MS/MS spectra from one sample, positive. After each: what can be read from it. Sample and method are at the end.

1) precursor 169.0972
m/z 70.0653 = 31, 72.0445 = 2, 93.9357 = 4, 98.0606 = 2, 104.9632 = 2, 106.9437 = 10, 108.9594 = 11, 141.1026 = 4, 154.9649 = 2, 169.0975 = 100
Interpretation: Tentatively Cyclo(-Ala-Pro), CC1N=C(O)C2CCCN2C1=O (C8H12N2O2, [M+H]+). Confidence 0.56. The spectrum may be mixed. Eluted at 224 s. CE 32.
Fragment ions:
70.0653 = C4H8N+ (C4H5NO2 lost)
72.0445 = C3H6NO+ (C5H7NO lost)
98.0606 = C5H8NO+ (C3H5NO lost)
141.1026 = C7H13N2O+ (CO lost)
169.0975 = precursor
Possible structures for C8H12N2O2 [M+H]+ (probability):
Cyclo(-Ala-Pro), CC1N=C(O)C2CCCN2C1=O: 56%
not listed: 44%

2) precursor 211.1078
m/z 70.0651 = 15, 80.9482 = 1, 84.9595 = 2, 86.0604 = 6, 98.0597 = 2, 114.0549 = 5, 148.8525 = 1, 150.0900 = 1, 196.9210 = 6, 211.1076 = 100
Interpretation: Tentatively Cyclic-Pro-hyp, O=C1C2CC(O)CN2C(=O)C2CCCN12 or a related isomer (C10H14N2O3, [M+H]+). Confidence 0.57. Eluted at 225 s. CE 32.
Fragment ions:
70.0651 = C4H8N+
86.0604 = C4H8NO+
98.0597 = C5H8NO+
114.0549 = C5H8NO2+ (C5H7NO lost)
211.1076 = precursor
Possible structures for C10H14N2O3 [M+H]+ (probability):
Cyclic-Pro-hyp, O=C1C2CC(O)CN2C(=O)C2CCCN12: 57%
not listed: 43%

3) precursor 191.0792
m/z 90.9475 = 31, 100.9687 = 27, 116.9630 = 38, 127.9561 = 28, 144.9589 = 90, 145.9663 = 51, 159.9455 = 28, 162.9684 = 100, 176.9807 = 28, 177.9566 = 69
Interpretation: Ion formula C8H12N2NaO2+; adduct and structure open. This ion alone may not settle the call. Much of the strong signal is not assigned to this ion. The spectrum may be mixed. Eluted at 225 s. CE 32.

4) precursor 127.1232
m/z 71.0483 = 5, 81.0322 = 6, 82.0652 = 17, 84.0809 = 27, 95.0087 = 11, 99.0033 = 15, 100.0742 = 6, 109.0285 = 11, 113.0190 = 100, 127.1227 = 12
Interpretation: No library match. Formula: undetermined. By mass alone: 84.0809 C5H10N+, 82.0652 C5H8N+. Possible markers: 84.0809 (lysine or pipecolate immonium). The spectrum may be mixed. Eluted at 226 s. CE 32.

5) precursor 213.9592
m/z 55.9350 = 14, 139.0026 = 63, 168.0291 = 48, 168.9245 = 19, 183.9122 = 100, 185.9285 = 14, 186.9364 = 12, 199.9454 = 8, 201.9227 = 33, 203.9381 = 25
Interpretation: Likely inorganic or metal-containing ion. Confidence 0.80. Eluted at 226 s. CE 32.

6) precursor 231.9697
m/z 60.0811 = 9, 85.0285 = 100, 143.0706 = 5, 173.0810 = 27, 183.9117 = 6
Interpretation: Likely inorganic or metal-containing ion. This scan alone may not settle the call. Confidence 0.78. The spectrum may be mixed. Eluted at 226 s. CE 32.

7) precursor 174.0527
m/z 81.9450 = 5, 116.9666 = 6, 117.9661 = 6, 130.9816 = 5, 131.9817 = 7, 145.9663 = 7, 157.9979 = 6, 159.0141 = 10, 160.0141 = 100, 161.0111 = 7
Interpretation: Tentative composition C8H9NNaO2+. This ion alone may not settle the call. Much of the strong signal is not assigned to this ion. The spectrum may be mixed. Eluted at 227 s. CE 32.

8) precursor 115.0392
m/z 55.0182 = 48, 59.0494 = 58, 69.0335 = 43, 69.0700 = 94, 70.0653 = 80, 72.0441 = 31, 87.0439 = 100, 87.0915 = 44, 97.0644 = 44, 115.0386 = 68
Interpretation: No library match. Formula: undetermined. Precursor loses CO to 87.0439, CH2O2 to 69.0335, C2H4O2 to 55.0182. By mass alone: 87.0439 C4H7O2+, 69.0335 C4H5O+, 59.0494 C3H7O+, 55.0182 C3H3O+. The spectrum may be mixed. Eluted at 227 s. CE 32.

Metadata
Sample origin: Homo sapiens
Acquired on: Thermo Q Exactive HF-X Orbitrap
Material: NIST SRM 1950 blood plasma
Run type: standard
Run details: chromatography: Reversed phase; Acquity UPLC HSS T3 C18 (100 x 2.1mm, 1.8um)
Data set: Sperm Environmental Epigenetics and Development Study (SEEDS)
